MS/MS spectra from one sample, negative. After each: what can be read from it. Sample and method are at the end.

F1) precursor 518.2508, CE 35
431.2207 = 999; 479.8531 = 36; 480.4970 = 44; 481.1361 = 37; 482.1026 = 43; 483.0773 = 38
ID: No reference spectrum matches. Ranked ion formulas (unconfirmed): C24H41NO9P-, score 0.09. The spectrum may be mixed. Elutes at 4640 s.

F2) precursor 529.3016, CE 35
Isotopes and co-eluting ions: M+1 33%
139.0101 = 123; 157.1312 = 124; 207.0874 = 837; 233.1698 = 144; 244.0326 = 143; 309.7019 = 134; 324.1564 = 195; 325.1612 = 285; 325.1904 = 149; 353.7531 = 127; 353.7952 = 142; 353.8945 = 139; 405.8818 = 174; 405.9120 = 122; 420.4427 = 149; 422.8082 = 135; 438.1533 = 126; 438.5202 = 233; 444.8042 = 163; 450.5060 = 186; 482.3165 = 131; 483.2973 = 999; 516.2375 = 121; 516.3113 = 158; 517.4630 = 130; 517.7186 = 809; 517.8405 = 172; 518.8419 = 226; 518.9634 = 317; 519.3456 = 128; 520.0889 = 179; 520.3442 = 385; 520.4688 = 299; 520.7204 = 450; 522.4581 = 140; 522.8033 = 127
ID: Best ion formula, uncertain: C27H45O10-. Some main peaks are unassigned, so the spectrum may be mixed. Elutes at 4582 s.

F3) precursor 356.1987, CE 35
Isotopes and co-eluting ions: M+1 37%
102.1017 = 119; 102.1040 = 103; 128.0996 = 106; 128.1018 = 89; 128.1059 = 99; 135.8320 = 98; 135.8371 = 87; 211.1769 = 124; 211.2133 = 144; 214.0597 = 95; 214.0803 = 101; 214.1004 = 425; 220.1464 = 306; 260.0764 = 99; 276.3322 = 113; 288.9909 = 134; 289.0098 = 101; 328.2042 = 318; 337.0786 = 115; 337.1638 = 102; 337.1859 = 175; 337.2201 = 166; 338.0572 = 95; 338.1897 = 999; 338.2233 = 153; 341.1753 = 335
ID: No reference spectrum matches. Ranked ion formulas (unconfirmed): C18H31NO4P-, score 0.33. Losses from the precursor: CO to 328.2042. Elutes at 4692 s.

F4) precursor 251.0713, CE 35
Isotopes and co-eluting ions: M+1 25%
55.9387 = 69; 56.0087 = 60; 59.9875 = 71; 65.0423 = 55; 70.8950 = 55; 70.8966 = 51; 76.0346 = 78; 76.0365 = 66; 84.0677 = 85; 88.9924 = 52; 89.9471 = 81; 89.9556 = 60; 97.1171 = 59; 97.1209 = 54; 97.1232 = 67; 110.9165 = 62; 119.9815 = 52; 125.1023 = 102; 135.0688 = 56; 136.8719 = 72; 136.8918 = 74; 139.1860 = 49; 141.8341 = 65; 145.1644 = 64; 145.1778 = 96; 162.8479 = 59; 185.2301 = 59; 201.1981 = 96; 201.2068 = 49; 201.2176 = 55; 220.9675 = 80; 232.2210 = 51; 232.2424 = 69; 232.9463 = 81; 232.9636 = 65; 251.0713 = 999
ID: Best ion formula, uncertain: C16H11O3-. Elutes at 4593 s.

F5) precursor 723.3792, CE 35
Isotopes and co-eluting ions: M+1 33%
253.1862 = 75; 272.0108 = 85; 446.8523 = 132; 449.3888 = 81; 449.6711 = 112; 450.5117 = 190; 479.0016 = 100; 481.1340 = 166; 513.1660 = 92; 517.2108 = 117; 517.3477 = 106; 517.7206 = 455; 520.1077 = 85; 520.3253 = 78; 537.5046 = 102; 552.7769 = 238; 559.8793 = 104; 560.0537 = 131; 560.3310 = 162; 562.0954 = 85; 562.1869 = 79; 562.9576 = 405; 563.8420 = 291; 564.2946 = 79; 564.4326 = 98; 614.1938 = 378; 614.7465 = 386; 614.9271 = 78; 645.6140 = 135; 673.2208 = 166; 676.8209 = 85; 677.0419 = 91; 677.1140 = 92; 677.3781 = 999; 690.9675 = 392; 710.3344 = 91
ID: Best ion formula, uncertain: C34H59O16-. Some main peaks are unassigned, so the spectrum may be mixed. Elutes at 4630 s.

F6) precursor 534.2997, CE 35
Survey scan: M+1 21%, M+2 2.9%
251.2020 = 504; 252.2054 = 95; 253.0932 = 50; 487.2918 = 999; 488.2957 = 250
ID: The ion is C26H45O11-. What was isolated is the M+1 isotope of that ion. Elutes at 4645 s.

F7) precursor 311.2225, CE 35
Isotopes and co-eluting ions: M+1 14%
201.1132 = 64 [C10H17O4-]; 249.2223 = 34; 275.2019 = 167 [C18H27O2- (loss of 2 H2O)]; 292.2002 = 453; 293.2125 = 999 [C18H29O3- (loss of H2O)]
ID: Tentatively the lipid FA 18:2;O2 (C18H32O4, [M-H]-). Elutes at 4545 s.

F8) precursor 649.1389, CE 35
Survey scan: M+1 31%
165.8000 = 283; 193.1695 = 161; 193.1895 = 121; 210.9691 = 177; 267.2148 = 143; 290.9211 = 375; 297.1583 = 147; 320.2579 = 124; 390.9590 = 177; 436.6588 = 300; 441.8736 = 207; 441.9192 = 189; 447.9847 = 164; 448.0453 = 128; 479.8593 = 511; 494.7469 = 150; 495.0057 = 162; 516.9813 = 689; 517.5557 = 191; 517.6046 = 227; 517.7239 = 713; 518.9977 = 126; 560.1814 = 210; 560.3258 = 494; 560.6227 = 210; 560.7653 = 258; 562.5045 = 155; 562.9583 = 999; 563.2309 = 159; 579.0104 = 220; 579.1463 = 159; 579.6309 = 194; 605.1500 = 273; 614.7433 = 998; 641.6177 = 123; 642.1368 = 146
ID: Reads as inorganic or metal-containing ion. Elutes at 4695 s.

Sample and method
Listed for the study as a whole: Petroselinum crispum, blank sample
Instrument: LTQ-FT (Thermo Fisher Scientific)
Run details: tissue: shoot; cultivar: Paramount; organism: Petroselinum crispum
Project: LC-MS analysis of parsley
